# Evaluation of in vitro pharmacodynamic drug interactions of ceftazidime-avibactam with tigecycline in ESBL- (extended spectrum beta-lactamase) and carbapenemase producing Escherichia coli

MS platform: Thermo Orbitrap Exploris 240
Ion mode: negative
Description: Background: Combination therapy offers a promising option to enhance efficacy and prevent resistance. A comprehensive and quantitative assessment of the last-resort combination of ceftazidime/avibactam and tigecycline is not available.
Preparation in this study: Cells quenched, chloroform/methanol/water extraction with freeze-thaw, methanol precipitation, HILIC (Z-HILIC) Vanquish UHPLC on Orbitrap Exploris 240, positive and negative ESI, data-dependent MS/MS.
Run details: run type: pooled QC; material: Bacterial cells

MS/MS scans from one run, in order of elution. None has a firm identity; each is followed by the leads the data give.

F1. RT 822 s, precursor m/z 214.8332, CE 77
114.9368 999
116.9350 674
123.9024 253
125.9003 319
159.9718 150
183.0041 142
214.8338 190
Reads as inorganic or metal-containing ion. Confidence 0.80.

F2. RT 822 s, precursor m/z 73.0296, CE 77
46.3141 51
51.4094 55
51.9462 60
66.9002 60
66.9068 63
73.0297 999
The ion is C3H5O2-.

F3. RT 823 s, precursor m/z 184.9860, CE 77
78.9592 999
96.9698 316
Likely formula C3H7O7P ([M-H]-, ion C3H6O7P-). Confidence 0.92.
Peaks: 78.9592 O3P-; 96.9698 H2O4P-
Possible structures for C3H7O7P [M-H]- (probability): 3-phosphoglyceric acid, O=C(O)C(O)COP(=O)(O)O, p=0.48; 2-phosphoglyceric acid, O=C(O)C(CO)OP(=O)(O)O, p=0.18; other, p=0.34

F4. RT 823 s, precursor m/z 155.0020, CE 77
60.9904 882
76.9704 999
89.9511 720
The ion is C3H7O5S-.

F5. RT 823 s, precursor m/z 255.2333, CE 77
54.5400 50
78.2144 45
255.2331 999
Best ion formula, uncertain: C16H31O2-. A better scan would help confirm this.

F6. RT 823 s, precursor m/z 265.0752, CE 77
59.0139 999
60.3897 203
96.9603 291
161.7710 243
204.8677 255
Best ion formula, uncertain: C10H17O6S-. Confidence 0.81.
Peaks: 59.0139 C2H3O2-; 96.9603 HO4S-

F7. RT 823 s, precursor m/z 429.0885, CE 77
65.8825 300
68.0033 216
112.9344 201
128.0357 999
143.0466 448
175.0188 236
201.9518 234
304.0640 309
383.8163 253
No formula scored well. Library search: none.

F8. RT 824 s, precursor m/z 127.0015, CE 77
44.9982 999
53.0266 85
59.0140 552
Reads as salt cluster ion (C3H4O4Na-). A better scan would help confirm this. Confidence 0.95.

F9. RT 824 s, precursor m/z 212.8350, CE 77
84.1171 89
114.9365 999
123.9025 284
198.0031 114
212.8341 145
Reads as inorganic or metal-containing ion. Confidence 0.65.

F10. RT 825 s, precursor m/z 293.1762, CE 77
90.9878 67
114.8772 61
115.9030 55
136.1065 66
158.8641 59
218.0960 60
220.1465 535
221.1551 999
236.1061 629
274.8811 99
Tentative formulas, best first: C17H25O4- (58% of fragment height). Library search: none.

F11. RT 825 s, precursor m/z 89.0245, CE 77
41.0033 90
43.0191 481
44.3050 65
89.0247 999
The ion is C3H5O3-. Confidence 1.00.
Peaks: 41.0033 C2HO-; 43.0191 C2H3O-; 89.0247 C3H5O3- precursor

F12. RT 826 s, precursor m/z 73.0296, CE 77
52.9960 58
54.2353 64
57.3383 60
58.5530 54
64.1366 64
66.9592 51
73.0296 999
The ion is C3H5O2-. A better scan would help confirm this.

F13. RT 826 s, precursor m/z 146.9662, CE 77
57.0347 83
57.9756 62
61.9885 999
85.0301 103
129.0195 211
No formula scored well. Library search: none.

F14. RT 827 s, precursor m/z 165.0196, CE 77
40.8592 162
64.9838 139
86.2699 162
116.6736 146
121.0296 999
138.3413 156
Likely formula C8H6O4 ([M-H]-, ion C8H5O4-). A better scan would help confirm this. Confidence 0.90.
Peaks: 121.0296 C7H5O2-

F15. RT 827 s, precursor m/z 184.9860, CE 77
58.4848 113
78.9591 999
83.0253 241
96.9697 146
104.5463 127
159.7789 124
Likely formula C3H7O7P ([M-H]-, ion C3H6O7P-). Confidence 0.95.
Peaks: 78.9591 O3P-; 96.9697 H2O4P-
Possible structures for C3H7O7P [M-H]- (probability): 3-phosphoglyceric acid, O=C(O)C(O)COP(=O)(O)O, p=0.48; 2-phosphoglyceric acid, O=C(O)C(CO)OP(=O)(O)O, p=0.19; (3,3-dihydroxy-2-oxopropyl) dihydrogen phosphate, O=C(COP(=O)(O)O)C(O)O, p=0.06; other, p=0.27
